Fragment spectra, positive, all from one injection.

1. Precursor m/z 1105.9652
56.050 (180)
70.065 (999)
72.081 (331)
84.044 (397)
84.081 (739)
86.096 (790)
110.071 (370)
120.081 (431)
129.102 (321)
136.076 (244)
Small ions: 136.076 C8H10NO+, 129.102 C6H13N2O+, 120.081 C8H10N+, 110.071 C5H8N3+, 86.096 C5H12N+, 84.081 C5H10N+, 84.044 C4H6NO+, 72.081 C4H10N+, 70.065 C4H8N+, 56.050 C3H6N+. Commonly read as 136.076 (tyrosine immonium), 120.081 (phenylalanine immonium), 110.071 (histidine immonium), though other structures fit. Eluted at 5.1 min.

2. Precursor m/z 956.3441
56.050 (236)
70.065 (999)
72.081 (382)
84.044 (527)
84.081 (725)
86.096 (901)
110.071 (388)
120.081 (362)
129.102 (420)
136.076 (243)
Small ions: 136.076 C8H10NO+, 129.102 C6H13N2O+, 120.081 C8H10N+, 110.071 C5H8N3+, 86.096 C5H12N+, 84.081 C5H10N+, 84.044 C4H6NO+, 72.081 C4H10N+, 70.065 C4H8N+, 56.050 C3H6N+. Commonly read as 136.076 (tyrosine immonium), 120.081 (phenylalanine immonium), 110.071 (histidine immonium), though other structures fit. Eluted at 5.2 min.

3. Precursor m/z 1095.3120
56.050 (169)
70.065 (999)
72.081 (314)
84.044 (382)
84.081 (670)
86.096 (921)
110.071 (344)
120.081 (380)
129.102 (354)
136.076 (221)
Small ions: 136.076 C8H10NO+, 129.102 C6H13N2O+, 120.081 C8H10N+, 110.071 C5H8N3+, 86.096 C5H12N+, 84.081 C5H10N+, 84.044 C4H6NO+, 72.081 C4H10N+, 70.065 C4H8N+, 56.050 C3H6N+. Commonly read as 136.076 (tyrosine immonium), 120.081 (phenylalanine immonium), 110.071 (histidine immonium), though other structures fit. Eluted at 5.1 min.

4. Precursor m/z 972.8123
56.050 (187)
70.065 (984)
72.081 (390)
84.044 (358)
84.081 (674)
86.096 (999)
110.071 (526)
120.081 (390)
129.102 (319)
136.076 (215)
Small ions: 136.076 C8H10NO+, 129.102 C6H13N2O+, 120.081 C8H10N+, 110.071 C5H8N3+, 86.096 C5H12N+, 84.081 C5H10N+, 84.044 C4H6NO+, 72.081 C4H10N+, 70.065 C4H8N+, 56.050 C3H6N+. Commonly read as 136.076 (tyrosine immonium), 120.081 (phenylalanine immonium), 110.071 (histidine immonium), though other structures fit. Eluted at 5.2 min.

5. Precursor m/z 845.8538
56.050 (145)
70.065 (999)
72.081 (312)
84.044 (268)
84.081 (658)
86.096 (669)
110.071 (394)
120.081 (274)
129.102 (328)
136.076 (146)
Small ions: 136.076 C8H10NO+, 129.102 C6H13N2O+, 120.081 C8H10N+, 110.071 C5H8N3+, 86.096 C5H12N+, 84.081 C5H10N+, 84.044 C4H6NO+, 72.081 C4H10N+, 70.065 C4H8N+, 56.050 C3H6N+. Commonly read as 120.081 (phenylalanine immonium), 110.071 (histidine immonium), 86.096 (leucine or isoleucine immonium), though other structures fit. Eluted at 5.2 min.

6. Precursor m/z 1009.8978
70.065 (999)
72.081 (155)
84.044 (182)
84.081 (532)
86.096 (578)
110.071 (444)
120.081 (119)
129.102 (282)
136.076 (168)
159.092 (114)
Small ions: 159.092 C10H11N2+, 136.076 C8H10NO+, 129.102 C6H13N2O+, 120.081 C8H10N+, 110.071 C5H8N3+, 86.096 C5H12N+, 84.081 C5H10N+, 84.044 C4H6NO+, 72.081 C4H10N+, 70.065 C4H8N+. Commonly read as 136.076 (tyrosine immonium), 110.071 (histidine immonium), 86.096 (leucine or isoleucine immonium), though other structures fit. Eluted at 4.9 min.

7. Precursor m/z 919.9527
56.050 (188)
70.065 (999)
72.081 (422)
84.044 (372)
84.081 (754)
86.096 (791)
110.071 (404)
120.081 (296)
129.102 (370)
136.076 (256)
Small ions: 136.076 C8H10NO+, 129.102 C6H13N2O+, 120.081 C8H10N+, 110.071 C5H8N3+, 86.096 C5H12N+, 84.081 C5H10N+, 84.044 C4H6NO+, 72.081 C4H10N+, 70.065 C4H8N+, 56.050 C3H6N+. Commonly read as 136.076 (tyrosine immonium), 120.081 (phenylalanine immonium), 110.071 (histidine immonium), though other structures fit. Eluted at 5.0 min.

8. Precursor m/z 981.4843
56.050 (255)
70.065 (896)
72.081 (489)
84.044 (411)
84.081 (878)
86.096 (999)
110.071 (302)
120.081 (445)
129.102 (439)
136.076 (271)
Small ions: 136.076 C8H10NO+, 129.102 C6H13N2O+, 120.081 C8H10N+, 110.071 C5H8N3+, 86.096 C5H12N+, 84.081 C5H10N+, 84.044 C4H6NO+, 72.081 C4H10N+, 70.065 C4H8N+, 56.050 C3H6N+. Commonly read as 136.076 (tyrosine immonium), 120.081 (phenylalanine immonium), 110.071 (histidine immonium), though other structures fit. Eluted at 5.2 min.

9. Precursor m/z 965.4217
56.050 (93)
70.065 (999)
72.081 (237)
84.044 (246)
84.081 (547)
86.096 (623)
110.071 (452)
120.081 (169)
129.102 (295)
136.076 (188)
Small ions: 136.076 C8H10NO+, 129.102 C6H13N2O+, 120.081 C8H10N+, 110.071 C5H8N3+, 86.096 C5H12N+, 84.081 C5H10N+, 84.044 C4H6NO+, 72.081 C4H10N+, 70.065 C4H8N+, 56.050 C3H6N+. Commonly read as 136.076 (tyrosine immonium), 120.081 (phenylalanine immonium), 110.071 (histidine immonium), though other structures fit. Eluted at 4.9 min.

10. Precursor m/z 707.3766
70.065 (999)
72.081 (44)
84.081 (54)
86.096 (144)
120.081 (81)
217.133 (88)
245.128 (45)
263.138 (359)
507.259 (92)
Small ions: 120.081 C8H10N+, 86.096 C5H12N+, 84.081 C5H10N+, 70.065 C4H8N+. Commonly read as 70.065 (proline immonium), though other structures fit. Eluted at 4.9 min.

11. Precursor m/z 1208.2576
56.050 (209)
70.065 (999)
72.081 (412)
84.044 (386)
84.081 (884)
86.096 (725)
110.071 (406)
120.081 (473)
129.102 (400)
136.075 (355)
Small ions: 136.075 C8H10NO+, 129.102 C6H13N2O+, 120.081 C8H10N+, 110.071 C5H8N3+, 86.096 C5H12N+, 84.081 C5H10N+, 84.044 C4H6NO+, 72.081 C4H10N+, 70.065 C4H8N+, 56.050 C3H6N+. Commonly read as 136.075 (tyrosine immonium), 120.081 (phenylalanine immonium), 110.071 (histidine immonium), though other structures fit. Eluted at 5.2 min.

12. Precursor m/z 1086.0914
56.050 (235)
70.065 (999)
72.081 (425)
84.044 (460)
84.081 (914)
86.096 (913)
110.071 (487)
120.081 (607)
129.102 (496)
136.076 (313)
Small ions: 136.076 C8H10NO+, 129.102 C6H13N2O+, 120.081 C8H10N+, 110.071 C5H8N3+, 86.096 C5H12N+, 84.081 C5H10N+, 84.044 C4H6NO+, 72.081 C4H10N+, 70.065 C4H8N+, 56.050 C3H6N+. Commonly read as 136.076 (tyrosine immonium), 120.081 (phenylalanine immonium), 110.071 (histidine immonium), though other structures fit. Eluted at 5.3 min.

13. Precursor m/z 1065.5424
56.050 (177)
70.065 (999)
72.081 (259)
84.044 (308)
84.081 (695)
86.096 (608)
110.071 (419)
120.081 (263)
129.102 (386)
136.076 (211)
Small ions: 136.076 C8H10NO+, 129.102 C6H13N2O+, 120.081 C8H10N+, 110.071 C5H8N3+, 86.096 C5H12N+, 84.081 C5H10N+, 84.044 C4H6NO+, 72.081 C4H10N+, 70.065 C4H8N+, 56.050 C3H6N+. Commonly read as 136.076 (tyrosine immonium), 120.081 (phenylalanine immonium), 110.071 (histidine immonium), though other structures fit. Eluted at 5.0 min.

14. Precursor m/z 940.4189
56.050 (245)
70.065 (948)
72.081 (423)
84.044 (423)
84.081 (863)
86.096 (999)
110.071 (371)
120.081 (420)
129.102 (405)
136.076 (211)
Small ions: 136.076 C8H10NO+, 129.102 C6H13N2O+, 120.081 C8H10N+, 110.071 C5H8N3+, 86.096 C5H12N+, 84.081 C5H10N+, 84.044 C4H6NO+, 72.081 C4H10N+, 70.065 C4H8N+, 56.050 C3H6N+. Commonly read as 136.076 (tyrosine immonium), 120.081 (phenylalanine immonium), 110.071 (histidine immonium), though other structures fit. Eluted at 5.3 min.

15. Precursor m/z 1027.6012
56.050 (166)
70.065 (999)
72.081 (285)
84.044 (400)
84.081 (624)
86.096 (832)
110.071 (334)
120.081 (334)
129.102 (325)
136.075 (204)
Small ions: 136.075 C8H10NO+, 129.102 C6H13N2O+, 120.081 C8H10N+, 110.071 C5H8N3+, 86.096 C5H12N+, 84.081 C5H10N+, 84.044 C4H6NO+, 72.081 C4H10N+, 70.065 C4H8N+, 56.050 C3H6N+. Commonly read as 136.075 (tyrosine immonium), 120.081 (phenylalanine immonium), 110.071 (histidine immonium), though other structures fit. Eluted at 5.2 min.

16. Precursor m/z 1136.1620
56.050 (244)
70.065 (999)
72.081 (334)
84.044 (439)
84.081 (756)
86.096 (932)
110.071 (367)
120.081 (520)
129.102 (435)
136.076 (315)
Small ions: 136.076 C8H10NO+, 129.102 C6H13N2O+, 120.081 C8H10N+, 110.071 C5H8N3+, 86.096 C5H12N+, 84.081 C5H10N+, 84.044 C4H6NO+, 72.081 C4H10N+, 70.065 C4H8N+, 56.050 C3H6N+. Commonly read as 136.076 (tyrosine immonium), 120.081 (phenylalanine immonium), 110.071 (histidine immonium), though other structures fit. Eluted at 5.3 min.

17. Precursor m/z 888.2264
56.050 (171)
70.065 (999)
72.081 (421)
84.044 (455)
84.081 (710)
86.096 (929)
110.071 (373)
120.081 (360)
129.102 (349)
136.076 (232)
Small ions: 136.076 C8H10NO+, 129.102 C6H13N2O+, 120.081 C8H10N+, 110.071 C5H8N3+, 86.096 C5H12N+, 84.081 C5H10N+, 84.044 C4H6NO+, 72.081 C4H10N+, 70.065 C4H8N+, 56.050 C3H6N+. Commonly read as 136.076 (tyrosine immonium), 120.081 (phenylalanine immonium), 110.071 (histidine immonium), though other structures fit. Eluted at 5.1 min.

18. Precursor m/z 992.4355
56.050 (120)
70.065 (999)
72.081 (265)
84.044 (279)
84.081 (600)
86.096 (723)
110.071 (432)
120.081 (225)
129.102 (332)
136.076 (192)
Small ions: 136.076 C8H10NO+, 129.102 C6H13N2O+, 120.081 C8H10N+, 110.071 C5H8N3+, 86.096 C5H12N+, 84.081 C5H10N+, 84.044 C4H6NO+, 72.081 C4H10N+, 70.065 C4H8N+, 56.050 C3H6N+. Commonly read as 136.076 (tyrosine immonium), 120.081 (phenylalanine immonium), 110.071 (histidine immonium), though other structures fit. Eluted at 4.9 min.

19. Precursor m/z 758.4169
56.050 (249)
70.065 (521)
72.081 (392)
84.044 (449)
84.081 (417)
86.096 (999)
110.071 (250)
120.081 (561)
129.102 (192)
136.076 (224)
Small ions: 136.076 C8H10NO+, 129.102 C6H13N2O+, 120.081 C8H10N+, 110.071 C5H8N3+, 86.096 C5H12N+, 84.081 C5H10N+, 84.044 C4H6NO+, 72.081 C4H10N+, 70.065 C4H8N+, 56.050 C3H6N+. Commonly read as 136.076 (tyrosine immonium), 120.081 (phenylalanine immonium), 110.071 (histidine immonium), though other structures fit. Eluted at 5.2 min.

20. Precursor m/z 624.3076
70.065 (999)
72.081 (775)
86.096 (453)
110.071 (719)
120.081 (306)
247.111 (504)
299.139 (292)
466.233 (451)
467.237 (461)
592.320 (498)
Small ions: 120.081 C8H10N+, 110.071 C5H8N3+, 86.096 C5H12N+, 72.081 C4H10N+, 70.065 C4H8N+. Commonly read as 120.081 (phenylalanine immonium), 110.071 (histidine immonium), 86.096 (leucine or isoleucine immonium), though other structures fit. Eluted at 4.9 min.

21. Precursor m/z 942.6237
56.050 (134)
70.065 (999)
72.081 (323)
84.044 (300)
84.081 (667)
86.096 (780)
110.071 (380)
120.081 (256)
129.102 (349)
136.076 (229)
Small ions: 136.076 C8H10NO+, 129.102 C6H13N2O+, 120.081 C8H10N+, 110.071 C5H8N3+, 86.096 C5H12N+, 84.081 C5H10N+, 84.044 C4H6NO+, 72.081 C4H10N+, 70.065 C4H8N+, 56.050 C3H6N+. Commonly read as 136.076 (tyrosine immonium), 120.081 (phenylalanine immonium), 110.071 (histidine immonium), though other structures fit. Eluted at 5.1 min.

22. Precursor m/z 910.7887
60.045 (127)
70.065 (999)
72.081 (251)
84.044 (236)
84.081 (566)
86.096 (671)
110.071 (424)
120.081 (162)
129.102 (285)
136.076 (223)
Small ions: 136.076 C8H10NO+, 129.102 C6H13N2O+, 120.081 C8H10N+, 110.071 C5H8N3+, 86.096 C5H12N+, 84.081 C5H10N+, 84.044 C4H6NO+, 72.081 C4H10N+, 70.065 C4H8N+, 60.045 C2H6NO+. Commonly read as 136.076 (tyrosine immonium), 120.081 (phenylalanine immonium), 110.071 (histidine immonium), though other structures fit. Eluted at 4.8 min.

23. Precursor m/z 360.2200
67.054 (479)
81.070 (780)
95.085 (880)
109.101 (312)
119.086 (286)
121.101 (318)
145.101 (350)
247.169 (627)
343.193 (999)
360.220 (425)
Ion formula probably C18H34NO4S+. Eluted at 5.2 min.
Fragment ions: 360.220: C18H34NO4S+ (precursor) | 343.193: C18H31O4S+ (NH3 lost) | 247.169: C16H23O2+ (C2H11NO2S lost) | 145.101: C11H13+ | 121.101: C9H13+ | 119.086: C9H11+ | 109.101: C8H13+ | 95.085: C7H11+ | 81.070: C6H9+ | 67.054: C5H7+

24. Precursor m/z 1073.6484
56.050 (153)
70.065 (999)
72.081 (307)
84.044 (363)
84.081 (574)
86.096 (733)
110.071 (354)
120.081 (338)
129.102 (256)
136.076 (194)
Small ions: 136.076 C8H10NO+, 129.102 C6H13N2O+, 120.081 C8H10N+, 110.071 C5H8N3+, 86.096 C5H12N+, 84.081 C5H10N+, 84.044 C4H6NO+, 72.081 C4H10N+, 70.065 C4H8N+, 56.050 C3H6N+. Commonly read as 136.076 (tyrosine immonium), 120.081 (phenylalanine immonium), 110.071 (histidine immonium), though other structures fit. Eluted at 5.1 min.

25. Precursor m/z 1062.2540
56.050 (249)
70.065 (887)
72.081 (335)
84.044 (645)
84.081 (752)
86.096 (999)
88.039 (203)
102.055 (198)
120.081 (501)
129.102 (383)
Small ions: 129.102 C6H13N2O+, 120.081 C8H10N+, 102.055 C4H8NO2+, 88.039 C3H6NO2+, 86.096 C5H12N+, 84.081 C5H10N+, 84.044 C4H6NO+, 72.081 C4H10N+, 70.065 C4H8N+, 56.050 C3H6N+. Commonly read as 120.081 (phenylalanine immonium), 86.096 (leucine or isoleucine immonium), 84.081 (lysine or pipecolate immonium), though other structures fit. Eluted at 5.2 min.

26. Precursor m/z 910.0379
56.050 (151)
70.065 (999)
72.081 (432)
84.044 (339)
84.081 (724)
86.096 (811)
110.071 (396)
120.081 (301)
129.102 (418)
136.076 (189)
Small ions: 136.076 C8H10NO+, 129.102 C6H13N2O+, 120.081 C8H10N+, 110.071 C5H8N3+, 86.096 C5H12N+, 84.081 C5H10N+, 84.044 C4H6NO+, 72.081 C4H10N+, 70.065 C4H8N+, 56.050 C3H6N+. Commonly read as 136.076 (tyrosine immonium), 120.081 (phenylalanine immonium), 110.071 (histidine immonium), though other structures fit. Eluted at 5.0 min.

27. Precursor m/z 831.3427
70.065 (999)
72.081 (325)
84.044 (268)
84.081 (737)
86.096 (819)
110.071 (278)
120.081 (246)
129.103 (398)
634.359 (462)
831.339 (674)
Small ions: 129.103 C6H13N2O+, 120.081 C8H10N+, 110.071 C5H8N3+, 86.096 C5H12N+, 84.081 C5H10N+, 84.044 C4H6NO+, 72.081 C4H10N+, 70.065 C4H8N+. Commonly read as 120.081 (phenylalanine immonium), 110.071 (histidine immonium), 86.096 (leucine or isoleucine immonium), though other structures fit. Eluted at 4.7 min.

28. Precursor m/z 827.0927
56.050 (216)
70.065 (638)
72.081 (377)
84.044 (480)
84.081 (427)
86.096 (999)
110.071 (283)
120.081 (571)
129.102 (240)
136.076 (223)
Small ions: 136.076 C8H10NO+, 129.102 C6H13N2O+, 120.081 C8H10N+, 110.071 C5H8N3+, 86.096 C5H12N+, 84.081 C5H10N+, 84.044 C4H6NO+, 72.081 C4H10N+, 70.065 C4H8N+, 56.050 C3H6N+. Commonly read as 136.076 (tyrosine immonium), 120.081 (phenylalanine immonium), 110.071 (histidine immonium), though other structures fit. Eluted at 5.2 min.

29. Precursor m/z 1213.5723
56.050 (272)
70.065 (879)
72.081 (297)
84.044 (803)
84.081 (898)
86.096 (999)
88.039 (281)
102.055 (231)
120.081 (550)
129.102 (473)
Small ions: 129.102 C6H13N2O+, 120.081 C8H10N+, 102.055 C4H8NO2+, 88.039 C3H6NO2+, 86.096 C5H12N+, 84.081 C5H10N+, 84.044 C4H6NO+, 72.081 C4H10N+, 70.065 C4H8N+, 56.050 C3H6N+. Commonly read as 120.081 (phenylalanine immonium), 86.096 (leucine or isoleucine immonium), 84.081 (lysine or pipecolate immonium), though other structures fit. Eluted at 5.3 min.

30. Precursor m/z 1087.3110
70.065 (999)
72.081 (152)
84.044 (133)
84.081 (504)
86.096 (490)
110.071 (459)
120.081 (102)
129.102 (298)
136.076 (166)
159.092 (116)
Small ions: 159.092 C10H11N2+, 136.076 C8H10NO+, 129.102 C6H13N2O+, 120.081 C8H10N+, 110.071 C5H8N3+, 86.096 C5H12N+, 84.081 C5H10N+, 84.044 C4H6NO+, 72.081 C4H10N+, 70.065 C4H8N+. Commonly read as 136.076 (tyrosine immonium), 110.071 (histidine immonium), 86.096 (leucine or isoleucine immonium), though other structures fit. Eluted at 4.8 min.

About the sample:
Species: Mus musculus
Instrument: Q Exactive
Study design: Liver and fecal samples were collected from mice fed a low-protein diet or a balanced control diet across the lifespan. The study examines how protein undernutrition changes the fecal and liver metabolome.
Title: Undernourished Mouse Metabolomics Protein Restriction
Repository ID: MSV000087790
